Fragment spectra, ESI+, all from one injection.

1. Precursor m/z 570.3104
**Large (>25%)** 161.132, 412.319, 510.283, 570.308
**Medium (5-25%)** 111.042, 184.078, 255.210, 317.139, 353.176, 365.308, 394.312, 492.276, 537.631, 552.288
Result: Ion formula probably C29H48NO8S+. A better scan would help confirm this. Observed at 239 s.

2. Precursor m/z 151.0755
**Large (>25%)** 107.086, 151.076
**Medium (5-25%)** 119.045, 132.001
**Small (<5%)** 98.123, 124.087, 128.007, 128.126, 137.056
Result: Ion C9H11O2+, likely [M+H]+ of C9H10O2; structure open. A better scan would help confirm this. Observed at 245 s.
Peak formulas, by exact mass: m/z 107.086 C8H11+ (CO2 lost) | m/z 151.076 precursor
Chance of each structure for C9H10O2 [M+H]+: 3,4-Dimethylbenzoic acid, Cc1ccc(C(=O)O)cc1C, p=0.09 | 3,5-dimethylbenzoic acid, Cc1cc(C)cc(C(=O)O)c1, p=0.05 | other, p=0.86

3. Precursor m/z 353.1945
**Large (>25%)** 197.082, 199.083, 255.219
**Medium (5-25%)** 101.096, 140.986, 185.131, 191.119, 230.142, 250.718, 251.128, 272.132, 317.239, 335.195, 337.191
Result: Ion formula probably C19H29O6+. A better scan would help confirm this. Some main peaks are unassigned, so the spectrum may be mixed. Observed at 243 s.

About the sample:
Species: Homo sapiens
MS platform: maXis 4G
Preparation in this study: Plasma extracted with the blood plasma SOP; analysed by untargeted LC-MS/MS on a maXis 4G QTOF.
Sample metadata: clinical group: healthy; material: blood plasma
Project: Nobel twin study blood plasma
Accession: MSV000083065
